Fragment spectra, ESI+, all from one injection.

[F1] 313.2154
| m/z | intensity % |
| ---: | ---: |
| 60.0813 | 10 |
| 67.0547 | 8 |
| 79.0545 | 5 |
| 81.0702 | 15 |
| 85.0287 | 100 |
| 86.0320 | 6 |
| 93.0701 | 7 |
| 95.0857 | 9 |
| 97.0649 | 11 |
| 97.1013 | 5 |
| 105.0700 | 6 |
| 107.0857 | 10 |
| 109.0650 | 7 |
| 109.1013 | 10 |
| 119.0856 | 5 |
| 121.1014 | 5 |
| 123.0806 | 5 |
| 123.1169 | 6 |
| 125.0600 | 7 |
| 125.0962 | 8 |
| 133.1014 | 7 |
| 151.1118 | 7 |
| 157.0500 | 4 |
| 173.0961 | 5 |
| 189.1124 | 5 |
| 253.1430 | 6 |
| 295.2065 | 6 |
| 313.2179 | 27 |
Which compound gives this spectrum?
Tentative composition C21H29O2+. Elutes at 159 s.
Annotated peaks: 313.2179: C21H29O2+ (precursor); 295.2065: C21H27O+ (H2O lost); 173.0961: C12H13O+; 151.1118: C10H15O+; 133.1014: C10H13+; 125.0962: C8H13O+; 125.0600: C7H9O2+; 123.1169: C9H15+; 123.0806: C8H11O+; 121.1014: C9H13+; 119.0856: C9H11+; 109.1013: C8H13+; 109.0650: C7H9O+; 107.0857: C8H11+; 105.0700: C8H9+; 97.1013: C7H13+; 97.0649: C6H9O+; 95.0857: C7H11+; 93.0701: C7H9+; 85.0287: C4H5O2+; 81.0702: C6H9+; 79.0545: C6H7+; 67.0547: C5H7+

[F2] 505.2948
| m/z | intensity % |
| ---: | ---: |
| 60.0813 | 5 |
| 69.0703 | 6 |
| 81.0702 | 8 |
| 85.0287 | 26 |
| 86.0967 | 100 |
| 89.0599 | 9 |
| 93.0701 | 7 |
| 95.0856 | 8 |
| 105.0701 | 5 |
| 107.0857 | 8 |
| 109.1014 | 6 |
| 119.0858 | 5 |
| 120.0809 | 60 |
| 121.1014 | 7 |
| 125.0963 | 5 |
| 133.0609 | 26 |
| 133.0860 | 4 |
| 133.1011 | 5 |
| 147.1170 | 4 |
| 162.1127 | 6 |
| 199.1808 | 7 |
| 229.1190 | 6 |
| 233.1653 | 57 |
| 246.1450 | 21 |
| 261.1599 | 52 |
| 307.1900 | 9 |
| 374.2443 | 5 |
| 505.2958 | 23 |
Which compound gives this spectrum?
Small ions: 121.1014 C9H13+, 120.0809 C8H10N+, 119.0858 C9H11+, 109.1014 C8H13+, 107.0857 C8H11+, 95.0856 C7H11+, 93.0701 C7H9+, 89.0599 C4H9O2+, 86.0967 C5H12N+, 85.0287 C4H5O2+, 81.0702 C6H9+, 69.0703 C5H9+. Commonly read as 120.0809 (phenylalanine immonium), 86.0967 (leucine or isoleucine immonium), 85.0287 (the acylcarnitine marker), though other structures fit. Candidate ion formulas, none certain: C24H45N2O7S+ (100% of fragment height). Elutes at 155 s.

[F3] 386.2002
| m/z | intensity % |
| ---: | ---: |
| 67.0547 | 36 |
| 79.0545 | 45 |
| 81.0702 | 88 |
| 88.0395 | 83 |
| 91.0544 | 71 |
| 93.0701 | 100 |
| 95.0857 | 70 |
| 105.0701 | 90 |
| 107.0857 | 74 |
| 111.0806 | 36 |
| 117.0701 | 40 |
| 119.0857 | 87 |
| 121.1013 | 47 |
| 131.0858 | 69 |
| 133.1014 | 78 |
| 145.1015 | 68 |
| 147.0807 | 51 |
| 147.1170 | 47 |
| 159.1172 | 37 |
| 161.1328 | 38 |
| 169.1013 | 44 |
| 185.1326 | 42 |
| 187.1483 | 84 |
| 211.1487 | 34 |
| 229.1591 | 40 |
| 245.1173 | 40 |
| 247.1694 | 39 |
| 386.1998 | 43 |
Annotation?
Likely formula C19H31NO5S ([M+H]+, ion C19H32NO5S+). Elutes at 156 s.
Annotated peaks: 386.1998: C19H32NO5S+ (precursor); 247.1694: C16H23O2+; 229.1591: C16H21O+; 211.1487: C16H19+; 187.1483: C14H19+; 185.1326: C14H17+; 169.1013: C13H13+; 161.1328: C12H17+; 159.1172: C12H15+; 147.1170: C11H15+; 147.0807: C10H11O+; 145.1015: C11H13+; 133.1014: C10H13+; 131.0858: C10H11+; 121.1013: C9H13+; 119.0857: C9H11+; 117.0701: C9H9+; 111.0806: C7H11O+; 107.0857: C8H11+; 105.0701: C8H9+; 95.0857: C7H11+; 93.0701: C7H9+; 91.0544: C7H7+; 88.0395: C3H6NO2+; 81.0702: C6H9+; 79.0545: C6H7+; 67.0547: C5H7+
Possible structures for C19H31NO5S [M+H]+ (probability): CC1CCCC=CC2CCCC2C(O)C(SCC(N)C(=O)O)CC(=O)O1 (in silico), p=15%; something else, p=85%

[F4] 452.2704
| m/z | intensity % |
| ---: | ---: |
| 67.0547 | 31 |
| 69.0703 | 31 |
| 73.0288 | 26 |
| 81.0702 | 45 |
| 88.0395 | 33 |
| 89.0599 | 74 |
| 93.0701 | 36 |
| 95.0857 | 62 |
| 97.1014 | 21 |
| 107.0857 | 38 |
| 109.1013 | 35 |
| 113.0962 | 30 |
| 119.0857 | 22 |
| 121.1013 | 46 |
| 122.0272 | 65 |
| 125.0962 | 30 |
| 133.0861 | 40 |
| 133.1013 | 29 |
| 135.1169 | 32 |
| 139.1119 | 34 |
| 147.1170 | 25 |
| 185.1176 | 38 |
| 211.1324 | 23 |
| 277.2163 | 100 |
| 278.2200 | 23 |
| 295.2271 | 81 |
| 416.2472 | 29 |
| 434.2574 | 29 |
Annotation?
Likely formula C21H41NO7S ([M+H]+, ion C21H42NO7S+). Elutes at 155 s.
Annotated peaks: 434.2574: C21H40NO6S+ (H2O lost); 416.2472: C21H38NO5S+ (2 H2O lost); 295.2271: C18H31O3+; 277.2163: C18H29O2+; 211.1324: C12H19O3+; 185.1176: C10H17O3+; 147.1170: C11H15+; 139.1119: C9H15O+; 135.1169: C10H15+; 133.1013: C10H13+; 133.0861: C6H13O3+; 125.0962: C8H13O+; 122.0272: C3H8NO2S+; 121.1013: C9H13+; 119.0857: C9H11+; 113.0962: C7H13O+; 109.1013: C8H13+; 107.0857: C8H11+; 97.1014: C7H13+; 95.0857: C7H11+; 93.0701: C7H9+; 89.0599: C4H9O2+; 88.0395: C3H6NO2+; 81.0702: C6H9+; 73.0288: C3H5O2+; 69.0703: C5H9+; 67.0547: C5H7+

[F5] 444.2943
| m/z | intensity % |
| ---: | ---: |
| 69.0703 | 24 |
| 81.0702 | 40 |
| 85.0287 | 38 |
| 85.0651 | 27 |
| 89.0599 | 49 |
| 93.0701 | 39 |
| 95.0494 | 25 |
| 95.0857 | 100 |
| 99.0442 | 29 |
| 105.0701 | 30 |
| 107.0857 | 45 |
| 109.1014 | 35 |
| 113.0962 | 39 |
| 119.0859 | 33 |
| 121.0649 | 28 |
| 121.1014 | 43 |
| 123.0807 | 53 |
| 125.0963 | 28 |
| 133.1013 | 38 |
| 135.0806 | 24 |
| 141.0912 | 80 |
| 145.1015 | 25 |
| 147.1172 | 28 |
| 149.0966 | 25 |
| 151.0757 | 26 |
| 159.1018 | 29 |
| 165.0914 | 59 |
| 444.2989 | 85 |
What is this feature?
Tentative composition C23H42NO7+. A better scan would help confirm this. Elutes at 160 s.
Annotated peaks: 444.2989: C23H42NO7+ (precursor); 165.0914: C10H13O2+; 159.1018: C8H15O3+; 151.0757: C9H11O2+; 149.0966: C10H13O+; 147.1172: C11H15+; 145.1015: C11H13+; 141.0912: C8H13O2+; 135.0806: C9H11O+; 133.1013: C10H13+; 125.0963: C8H13O+; 123.0807: C8H11O+; 121.1014: C9H13+; 121.0649: C8H9O+; 119.0859: C9H11+; 113.0962: C7H13O+; 109.1014: C8H13+; 107.0857: C8H11+; 105.0701: C8H9+; 99.0442: C5H7O2+; 95.0857: C7H11+; 95.0494: C6H7O+; 93.0701: C7H9+; 89.0599: C4H9O2+; 85.0651: C5H9O+; 85.0287: C4H5O2+; 81.0702: C6H9+; 69.0703: C5H9+

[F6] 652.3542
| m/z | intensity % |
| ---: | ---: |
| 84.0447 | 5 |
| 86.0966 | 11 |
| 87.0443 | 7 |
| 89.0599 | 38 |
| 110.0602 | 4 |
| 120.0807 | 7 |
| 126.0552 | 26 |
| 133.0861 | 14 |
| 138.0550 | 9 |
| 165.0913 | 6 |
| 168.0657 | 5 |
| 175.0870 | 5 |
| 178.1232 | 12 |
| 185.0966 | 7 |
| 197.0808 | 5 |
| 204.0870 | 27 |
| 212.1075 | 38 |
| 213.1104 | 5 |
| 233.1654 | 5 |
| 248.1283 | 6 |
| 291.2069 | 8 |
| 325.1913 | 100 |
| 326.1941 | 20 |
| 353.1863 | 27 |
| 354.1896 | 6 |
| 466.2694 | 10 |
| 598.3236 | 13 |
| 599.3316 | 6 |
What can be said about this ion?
Precursor loses 3 H2O to 598.3236. Small ions: 120.0807 C8H10N+, 89.0599 C4H9O2+, 87.0443 C4H7O2+, 86.0966 C5H12N+. Commonly read as 89.0599 (polyethylene glycol unit), though other structures fit. Elutes at 158 s.

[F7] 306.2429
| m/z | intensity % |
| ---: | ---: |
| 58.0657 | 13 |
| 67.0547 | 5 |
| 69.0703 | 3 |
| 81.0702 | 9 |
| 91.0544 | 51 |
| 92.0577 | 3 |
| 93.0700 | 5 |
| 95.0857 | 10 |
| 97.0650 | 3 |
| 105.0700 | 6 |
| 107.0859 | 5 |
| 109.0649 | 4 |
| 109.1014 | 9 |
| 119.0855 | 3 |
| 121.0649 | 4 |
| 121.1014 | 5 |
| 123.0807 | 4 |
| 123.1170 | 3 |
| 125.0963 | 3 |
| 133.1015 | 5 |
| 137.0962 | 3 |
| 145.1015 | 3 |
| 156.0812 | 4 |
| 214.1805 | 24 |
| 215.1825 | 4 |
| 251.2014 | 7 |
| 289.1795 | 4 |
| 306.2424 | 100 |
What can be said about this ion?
Likely formula C19H32NO2 ([M]+, ion C19H32NO2+). A better scan would help confirm this. Elutes at 158 s.
Annotated peaks: 306.2424: C19H32NO2+ (precursor); 251.2014: C16H27O2+ (C3H5N lost); 214.1805: C12H24NO2+ (C7H8 lost); 156.0812: C11H10N+; 145.1015: C11H13+; 137.0962: C9H13O+; 133.1015: C10H13+; 125.0963: C8H13O+; 123.1170: C9H15+; 123.0807: C8H11O+; 121.1014: C9H13+; 121.0649: C8H9O+; 119.0855: C9H11+; 109.1014: C8H13+; 109.0649: C7H9O+; 107.0859: C8H11+; 105.0700: C8H9+; 97.0650: C6H9O+; 95.0857: C7H11+; 93.0700: C7H9+; 91.0544: C7H7+; 81.0702: C6H9+; 69.0703: C5H9+; 67.0547: C5H7+; 58.0657: C3H8N+
Possible structures for C19H32NO2 [M]+ (probability): C[N+](C)(CCCCCCCCCC(=O)O)Cc1ccccc1 (in silico), p=12%; something else, p=88%

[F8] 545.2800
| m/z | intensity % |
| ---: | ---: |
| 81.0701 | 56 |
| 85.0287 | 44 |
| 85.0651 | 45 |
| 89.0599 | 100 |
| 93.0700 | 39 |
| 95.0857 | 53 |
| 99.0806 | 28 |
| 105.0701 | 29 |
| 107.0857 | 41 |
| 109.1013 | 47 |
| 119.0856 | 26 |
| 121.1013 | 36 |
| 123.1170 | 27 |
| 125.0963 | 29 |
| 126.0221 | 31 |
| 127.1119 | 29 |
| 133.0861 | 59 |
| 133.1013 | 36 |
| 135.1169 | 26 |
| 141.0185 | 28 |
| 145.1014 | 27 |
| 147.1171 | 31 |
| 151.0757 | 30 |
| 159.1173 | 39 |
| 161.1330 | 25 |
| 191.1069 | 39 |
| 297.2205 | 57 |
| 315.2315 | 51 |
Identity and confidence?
Small ions: 161.1330 C12H17+, 159.1173 C12H15+, 147.1171 C11H15+, 145.1014 C11H13+, 135.1169 C10H15+, 133.1013 C10H13+, 123.1170 C9H15+, 121.1013 C9H13+, 119.0856 C9H11+, 109.1013 C8H13+, 107.0857 C8H11+, 105.0701 C8H9+, 95.0857 C7H11+, 93.0700 C7H9+, 89.0599 C4H9O2+, 85.0651 C5H9O+, 85.0287 C4H5O2+, 81.0701 C6H9+. Commonly read as 89.0599 (polyethylene glycol unit), though other structures fit. Elutes at 159 s.

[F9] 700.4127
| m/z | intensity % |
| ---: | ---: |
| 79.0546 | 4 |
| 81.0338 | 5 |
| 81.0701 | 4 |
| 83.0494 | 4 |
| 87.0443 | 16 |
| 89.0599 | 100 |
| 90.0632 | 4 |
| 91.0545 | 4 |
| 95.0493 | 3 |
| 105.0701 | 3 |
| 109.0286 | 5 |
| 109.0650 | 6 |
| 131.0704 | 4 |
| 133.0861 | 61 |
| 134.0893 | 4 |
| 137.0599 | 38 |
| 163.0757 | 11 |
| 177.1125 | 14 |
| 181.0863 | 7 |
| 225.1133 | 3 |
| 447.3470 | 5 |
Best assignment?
Small ions: 89.0599 C4H9O2+, 87.0443 C4H7O2+, 81.0338 C5H5O+. Commonly read as 89.0599 (polyethylene glycol unit), though other structures fit. Elutes at 157 s.

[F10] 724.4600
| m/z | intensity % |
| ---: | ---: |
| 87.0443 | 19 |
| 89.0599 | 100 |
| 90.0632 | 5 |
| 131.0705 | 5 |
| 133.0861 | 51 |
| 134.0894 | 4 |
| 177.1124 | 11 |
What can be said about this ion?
Small ions: 89.0599 C4H9O2+, 87.0443 C4H7O2+. Commonly read as 89.0599 (polyethylene glycol unit), though other structures fit. Candidate ion formulas, none certain: C39H66NO11+ (87% of fragment height). Elutes at 134 s.

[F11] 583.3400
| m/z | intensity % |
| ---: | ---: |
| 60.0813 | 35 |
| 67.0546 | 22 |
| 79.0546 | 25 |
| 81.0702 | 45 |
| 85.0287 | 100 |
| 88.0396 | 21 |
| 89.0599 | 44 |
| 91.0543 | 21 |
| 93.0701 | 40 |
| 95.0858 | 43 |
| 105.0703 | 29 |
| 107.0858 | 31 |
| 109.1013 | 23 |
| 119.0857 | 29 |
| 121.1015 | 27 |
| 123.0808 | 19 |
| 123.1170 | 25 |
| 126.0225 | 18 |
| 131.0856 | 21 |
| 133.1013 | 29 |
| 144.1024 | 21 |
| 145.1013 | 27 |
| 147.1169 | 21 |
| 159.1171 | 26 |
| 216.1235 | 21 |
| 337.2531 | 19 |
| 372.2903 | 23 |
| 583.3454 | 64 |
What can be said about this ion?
Small ions: 159.1171 C12H15+, 147.1169 C11H15+, 145.1013 C11H13+, 144.1024 C7H14NO2+, 133.1013 C10H13+, 131.0856 C10H11+, 123.1170 C9H15+, 123.0808 C8H11O+, 121.1015 C9H13+, 119.0857 C9H11+, 109.1013 C8H13+, 107.0858 C8H11+, 105.0703 C8H9+, 95.0858 C7H11+, 93.0701 C7H9+, 91.0543 C7H7+, 89.0599 C4H9O2+, 88.0396 C3H6NO2+, 85.0287 C4H5O2+, 81.0702 C6H9+, 79.0546 C6H7+, 67.0546 C5H7+, 60.0813 C3H10N+. Commonly read as 91.0543 (benzyl or tropylium), 89.0599 (polyethylene glycol unit), 85.0287 (the acylcarnitine marker), though other structures fit. Elutes at 162 s.

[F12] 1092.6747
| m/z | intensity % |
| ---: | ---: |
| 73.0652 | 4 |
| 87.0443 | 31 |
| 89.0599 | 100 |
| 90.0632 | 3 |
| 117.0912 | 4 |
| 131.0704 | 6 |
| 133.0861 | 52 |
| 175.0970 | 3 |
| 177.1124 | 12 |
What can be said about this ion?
Likely OCCOCCOCCOCCOCCOCCOCCOCCOCCOCCOCCOCCOCCOCCOCCOCCOCCOCCOCCOCCOCCOCCOCCOCCO (C48H98O25, [M+NH4]+). Elutes at 148 s.
Annotated peaks: 177.1124: C8H17O4+ (piece *CCOCCOCCOCCO); 133.0861: C6H13O3+ (piece *CCOCCOCCO); 131.0704: C6H11O3+; 89.0599: C4H9O2+ (piece *CCOCCO); 87.0443: C4H7O2+; 73.0652: C4H9O+
Possible structures for C48H98O25 [M+NH4]+ (probability): OCCOCCOCCOCCOCCOCCOCCOCCOCCOCCOCCOCCOCCOCCOCCOCCOCCOCCOCCOCCOCCOCCOCCOCCO, p=71%; something else, p=29%

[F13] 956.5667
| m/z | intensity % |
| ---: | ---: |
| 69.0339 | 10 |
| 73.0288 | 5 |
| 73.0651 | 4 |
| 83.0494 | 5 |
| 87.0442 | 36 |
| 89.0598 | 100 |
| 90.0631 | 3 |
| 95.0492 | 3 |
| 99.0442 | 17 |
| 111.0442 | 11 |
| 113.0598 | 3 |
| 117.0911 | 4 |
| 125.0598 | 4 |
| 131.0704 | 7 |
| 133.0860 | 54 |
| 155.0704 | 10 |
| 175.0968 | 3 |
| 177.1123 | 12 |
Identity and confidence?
Tentative composition C42H86NO22+. Elutes at 141 s.
Annotated peaks: 177.1123: C8H17O4+; 155.0704: C8H11O3+; 133.0860: C6H13O3+; 131.0704: C6H11O3+; 125.0598: C7H9O2+; 111.0442: C6H7O2+; 99.0442: C5H7O2+; 89.0598: C4H9O2+; 87.0442: C4H7O2+; 83.0494: C5H7O+; 73.0651: C4H9O+; 73.0288: C3H5O2+; 69.0339: C4H5O+
Possible structures for C42H82O22 [M+NH4]+ (probability): OCCOCCOCCOCCOCCOCCOCCOCCOCCOC1COC2C(OCCOCCOCCOCCOCCOCCOCCOCCOCCO)COC12 (in silico), p=11%; something else, p=89%

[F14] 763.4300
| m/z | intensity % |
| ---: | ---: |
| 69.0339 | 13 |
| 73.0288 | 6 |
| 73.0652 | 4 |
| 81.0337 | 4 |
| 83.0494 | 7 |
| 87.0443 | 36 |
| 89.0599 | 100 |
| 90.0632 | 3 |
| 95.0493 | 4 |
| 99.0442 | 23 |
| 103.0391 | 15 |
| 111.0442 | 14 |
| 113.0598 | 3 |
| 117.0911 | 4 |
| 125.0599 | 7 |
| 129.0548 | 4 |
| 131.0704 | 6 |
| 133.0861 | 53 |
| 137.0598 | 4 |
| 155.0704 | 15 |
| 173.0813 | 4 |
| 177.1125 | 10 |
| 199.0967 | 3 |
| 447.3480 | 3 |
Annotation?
Tentative composition C32H68NaO18+. This ion alone may not settle the call. Elutes at 134 s.
Annotated peaks: 177.1125: C8H17O4+; 173.0813: C8H13O4+; 155.0704: C8H11O3+; 137.0598: C8H9O2+; 133.0861: C6H13O3+; 131.0704: C6H11O3+; 125.0599: C7H9O2+; 111.0442: C6H7O2+; 103.0391: C4H7O3+; 99.0442: C5H7O2+; 95.0493: C6H7O+; 89.0599: C4H9O2+; 87.0443: C4H7O2+; 83.0494: C5H7O+; 73.0652: C4H9O+; 73.0288: C3H5O2+; 69.0339: C4H5O+

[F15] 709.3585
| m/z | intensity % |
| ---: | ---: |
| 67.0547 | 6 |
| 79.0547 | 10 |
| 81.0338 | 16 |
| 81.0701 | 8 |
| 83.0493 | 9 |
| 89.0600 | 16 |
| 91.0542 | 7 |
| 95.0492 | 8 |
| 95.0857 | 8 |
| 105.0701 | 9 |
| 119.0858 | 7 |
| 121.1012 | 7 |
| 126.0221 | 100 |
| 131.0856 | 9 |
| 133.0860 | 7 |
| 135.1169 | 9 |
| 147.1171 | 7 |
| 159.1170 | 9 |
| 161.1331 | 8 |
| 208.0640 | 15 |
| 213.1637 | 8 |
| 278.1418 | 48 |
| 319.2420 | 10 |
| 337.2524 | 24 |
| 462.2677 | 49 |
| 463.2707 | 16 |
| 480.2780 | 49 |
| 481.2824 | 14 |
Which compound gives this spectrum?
Tentative composition C32H57N2O13S+. Elutes at 162 s.
Annotated peaks: 462.2677: C22H40NO9+; 278.1418: C12H24NO4S+; 213.1637: C16H21+; 208.0640: C7H14NO4S+; 161.1331: C12H17+; 159.1170: C12H15+; 147.1171: C11H15+; 135.1169: C10H15+; 133.0860: C6H13O3+; 131.0856: C10H11+; 126.0221: C2H8NO3S+; 121.1012: C9H13+; 119.0858: C9H11+; 105.0701: C8H9+; 95.0857: C7H11+; 95.0492: C6H7O+; 91.0542: C7H7+; 89.0600: C4H9O2+; 83.0493: C5H7O+; 81.0701: C6H9+; 81.0338: C5H5O+; 79.0547: C6H7+; 67.0547: C5H7+

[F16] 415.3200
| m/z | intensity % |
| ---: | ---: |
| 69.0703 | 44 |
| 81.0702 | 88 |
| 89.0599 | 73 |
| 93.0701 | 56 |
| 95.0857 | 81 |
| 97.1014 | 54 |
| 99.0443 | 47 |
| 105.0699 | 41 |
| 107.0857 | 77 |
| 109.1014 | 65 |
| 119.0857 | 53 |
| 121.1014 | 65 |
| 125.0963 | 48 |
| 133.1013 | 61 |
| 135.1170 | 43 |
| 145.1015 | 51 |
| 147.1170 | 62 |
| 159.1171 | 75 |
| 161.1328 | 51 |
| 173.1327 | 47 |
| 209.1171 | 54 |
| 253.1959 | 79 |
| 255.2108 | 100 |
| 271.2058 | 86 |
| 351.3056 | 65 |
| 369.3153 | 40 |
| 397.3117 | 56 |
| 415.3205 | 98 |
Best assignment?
Likely formula C27H42O3 ([M+H]+, ion C27H43O3+). Elutes at 162 s.
Annotated peaks: 415.3205: C27H43O3+ (precursor); 397.3117: C27H41O2+ (H2O lost); 369.3153: C26H41O+ (CH2O2 lost); 351.3056: C26H39+ (CH2O2 + H2O lost); 271.2058: C19H27O+; 255.2108: C19H27+; 253.1959: C19H25+; 209.1171: C12H17O3+; 173.1327: C13H17+; 161.1328: C12H17+; 159.1171: C12H15+; 147.1170: C11H15+; 145.1015: C11H13+; 135.1170: C10H15+; 133.1013: C10H13+; 125.0963: C8H13O+; 121.1014: C9H13+; 119.0857: C9H11+; 109.1014: C8H13+; 107.0857: C8H11+; 105.0699: C8H9+; 99.0443: C5H7O2+; 97.1014: C7H13+; 95.0857: C7H11+; 93.0701: C7H9+; 81.0702: C6H9+; 69.0703: C5H9+

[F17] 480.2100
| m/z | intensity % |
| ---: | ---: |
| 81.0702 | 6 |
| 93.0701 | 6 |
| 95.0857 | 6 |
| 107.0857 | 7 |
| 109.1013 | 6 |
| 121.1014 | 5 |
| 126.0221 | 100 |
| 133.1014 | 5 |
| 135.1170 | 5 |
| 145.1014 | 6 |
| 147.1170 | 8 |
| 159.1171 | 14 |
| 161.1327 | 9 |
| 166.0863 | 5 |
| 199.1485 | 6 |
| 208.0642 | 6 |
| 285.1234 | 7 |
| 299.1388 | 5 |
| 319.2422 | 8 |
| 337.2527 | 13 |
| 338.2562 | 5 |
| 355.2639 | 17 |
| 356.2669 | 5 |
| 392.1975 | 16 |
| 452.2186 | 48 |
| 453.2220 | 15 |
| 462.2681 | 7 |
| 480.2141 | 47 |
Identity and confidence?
Small ions: 161.1327 C12H17+, 159.1171 C12H15+, 147.1170 C11H15+, 145.1014 C11H13+, 133.1014 C10H13+, 121.1014 C9H13+, 109.1013 C8H13+, 107.0857 C8H11+, 95.0857 C7H11+, 93.0701 C7H9+, 81.0702 C6H9+. Elutes at 160 s.

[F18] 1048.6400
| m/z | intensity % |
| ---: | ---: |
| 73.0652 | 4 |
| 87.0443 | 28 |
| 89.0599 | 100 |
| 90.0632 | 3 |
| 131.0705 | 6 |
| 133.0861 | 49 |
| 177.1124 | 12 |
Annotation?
[M+NH4]+ of C46H94O24; best candidate, uncertain: OCCOCCOCCOCCOCCOCCOCCOCCOCCOCCOCCOCCOCCOCCOCCOCCOCCOCCOCCOCCOCCOCCOCCO. Elutes at 147 s.
Annotated peaks: 177.1124: C8H17O4+; 133.0861: C6H13O3+; 131.0705: C6H11O3+; 89.0599: C4H9O2+; 87.0443: C4H7O2+
Possible structures for C46H94O24 [M+NH4]+ (probability): OCCOCCOCCOCCOCCOCCOCCOCCOCCOCCOCCOCCOCCOCCOCCOCCOCCOCCOCCOCCOCCOCCOCCO, p=67%; something else, p=33%

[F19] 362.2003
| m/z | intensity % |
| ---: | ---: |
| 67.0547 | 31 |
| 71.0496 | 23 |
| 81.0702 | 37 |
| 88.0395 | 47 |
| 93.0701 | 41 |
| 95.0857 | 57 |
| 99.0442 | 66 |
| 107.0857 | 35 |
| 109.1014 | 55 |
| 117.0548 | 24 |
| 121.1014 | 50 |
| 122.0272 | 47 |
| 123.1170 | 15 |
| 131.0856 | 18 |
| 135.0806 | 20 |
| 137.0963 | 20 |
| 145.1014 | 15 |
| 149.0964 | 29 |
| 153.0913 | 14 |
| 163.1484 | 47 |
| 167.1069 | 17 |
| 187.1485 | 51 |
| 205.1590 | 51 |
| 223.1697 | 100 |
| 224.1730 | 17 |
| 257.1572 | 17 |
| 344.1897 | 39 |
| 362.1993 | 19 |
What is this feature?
Likely formula C17H31NO5S ([M+H]+, ion C17H32NO5S+). Elutes at 152 s.
Annotated peaks: 362.1993: C17H32NO5S+ (precursor); 344.1897: C17H30NO4S+ (H2O lost); 257.1572: C14H25O2S+; 223.1697: C14H23O2+; 205.1590: C14H21O+; 187.1485: C14H19+; 167.1069: C10H15O2+; 163.1484: C12H19+; 153.0913: C9H13O2+; 149.0964: C10H13O+; 145.1014: C11H13+; 137.0963: C9H13O+; 135.0806: C9H11O+; 131.0856: C10H11+; 123.1170: C9H15+; 122.0272: C3H8NO2S+; 121.1014: C9H13+; 117.0548: C5H9O3+; 109.1014: C8H13+; 107.0857: C8H11+; 99.0442: C5H7O2+; 95.0857: C7H11+; 93.0701: C7H9+; 88.0395: C3H6NO2+; 81.0702: C6H9+; 71.0496: C4H7O+; 67.0547: C5H7+

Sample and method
Organism or sample type: Homo sapiens
Acquired on: Q Exactive
Extract: ethanol-water (9:1)
Material: feces
Method: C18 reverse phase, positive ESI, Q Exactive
Time: day 7
